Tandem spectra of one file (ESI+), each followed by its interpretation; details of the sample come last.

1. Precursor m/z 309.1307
57.070 31 C4H9+
59.049 29 C3H7O+
67.054 29 C5H7+
71.086 45 C5H11+
81.070 39 C6H9+
89.060 58 C4H9O2+
93.070 38 C7H9+
95.085 54 C7H11+
99.080 33 C6H11O+
107.085 38 C8H11+
109.101 48 C8H13+
119.085 32 C9H11+
121.101 40 C9H13+
123.080 58 C8H11O+
133.101 32 C10H13+
135.117 30 C10H15+
137.096 28 C9H13O+
151.075 30 C9H11O2+
193.122 55 C12H17O2+
273.184 31
291.195 123
309.130 999 C14H22NaO6+ precursor
Annotation?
Best ion formula, uncertain: C14H22NaO6+. (p = 0.56). tR 339 s.

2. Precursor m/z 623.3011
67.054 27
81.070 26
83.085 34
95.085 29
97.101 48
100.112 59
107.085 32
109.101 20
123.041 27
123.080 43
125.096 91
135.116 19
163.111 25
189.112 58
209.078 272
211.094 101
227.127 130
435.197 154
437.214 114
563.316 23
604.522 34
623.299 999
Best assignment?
Fragments with one fitting formula: 163.111 C11H15O+, 135.116 C10H15+, 125.096 C8H13O+, 123.080 C8H11O+, 109.101 C8H13+, 107.085 C8H11+, 100.112 C6H14N+, 97.101 C7H13+, 95.085 C7H11+, 83.085 C6H11+, 81.070 C6H9+, 67.054 C5H7+. tR 339 s.

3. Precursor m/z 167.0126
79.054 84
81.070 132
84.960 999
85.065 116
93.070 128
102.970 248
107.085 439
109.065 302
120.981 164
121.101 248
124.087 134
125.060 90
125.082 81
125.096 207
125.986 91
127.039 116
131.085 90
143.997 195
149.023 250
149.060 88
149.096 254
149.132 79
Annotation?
Likely calcium adduct ion: CaC5H7N2O2+. This scan alone may not settle the call. (p = 0.87). tR 340 s.

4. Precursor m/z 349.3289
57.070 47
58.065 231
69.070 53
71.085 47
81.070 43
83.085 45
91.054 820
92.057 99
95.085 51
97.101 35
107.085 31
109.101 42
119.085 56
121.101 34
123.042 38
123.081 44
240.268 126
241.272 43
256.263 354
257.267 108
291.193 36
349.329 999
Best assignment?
Ion C23H42NO+, likely [M]+ of C23H42NO; structure open. The selected precursor is its M+1 isotope peak. (p = 0.86). tR 340 s.

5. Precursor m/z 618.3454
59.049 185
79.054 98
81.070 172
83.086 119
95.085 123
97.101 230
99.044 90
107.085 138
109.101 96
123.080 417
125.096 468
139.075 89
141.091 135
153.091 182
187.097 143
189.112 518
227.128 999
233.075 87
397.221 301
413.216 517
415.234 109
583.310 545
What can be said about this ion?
Precursor loses H2O + NH3 to 583.310. Fragments with one fitting formula: 153.091 C9H13O2+, 141.091 C8H13O2+, 125.096 C8H13O+, 123.080 C8H11O+, 109.101 C8H13+, 107.085 C8H11+, 99.044 C5H7O2+, 97.101 C7H13+, 95.085 C7H11+, 83.086 C6H11+, 81.070 C6H9+, 79.054 C6H7+, 59.049 C3H7O+. tR 340 s.

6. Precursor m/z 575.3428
55.054 115 C4H7+
67.054 87 C5H7+
79.054 66 C6H7+
83.085 154 C6H11+
97.101 554 C7H13+
107.085 170 C8H11+
125.096 871 C8H13O+
135.080 76 C9H11O+
143.107 127 C8H15O2+
153.091 150 C9H13O2+
171.101 139 C9H15O3+
189.112 999 C9H17O4+
227.127 771 C12H19O4+
228.131 57
245.138 216 C12H21O5+
369.227 407 C20H33O6+
387.237 508 C20H35O7+
388.241 57
397.222 100 C21H33O7+
415.232 266 C21H35O8+
539.321 194 C29H47O9+
557.331 197 C29H49O10+
What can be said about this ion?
Best ion formula, uncertain: C29H51O11+. tR 340 s.

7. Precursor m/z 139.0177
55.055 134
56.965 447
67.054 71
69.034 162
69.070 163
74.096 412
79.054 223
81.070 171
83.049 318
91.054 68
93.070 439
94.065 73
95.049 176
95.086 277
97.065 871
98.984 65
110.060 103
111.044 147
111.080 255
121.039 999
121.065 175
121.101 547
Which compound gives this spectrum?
Fragments with one fitting formula: 55.055 C4H7+. tR 340 s.

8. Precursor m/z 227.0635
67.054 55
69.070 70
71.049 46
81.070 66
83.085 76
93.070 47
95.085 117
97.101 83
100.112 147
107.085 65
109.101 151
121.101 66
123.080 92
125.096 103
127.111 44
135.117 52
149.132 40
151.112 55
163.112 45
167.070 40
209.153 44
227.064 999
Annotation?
Fragments with one fitting formula: 71.049 C4H7O+. tR 341 s.

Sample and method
Source given for the study: built environment
Acquired on: Q Exactive
Study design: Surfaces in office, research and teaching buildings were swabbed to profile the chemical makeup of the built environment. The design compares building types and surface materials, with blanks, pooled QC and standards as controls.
Run details: surface location: floor_by_exit; material: cloth surface swab; setting: research building; extract: 50% ethanol; method: C18 positive ESI Q Exactive Plus
Title: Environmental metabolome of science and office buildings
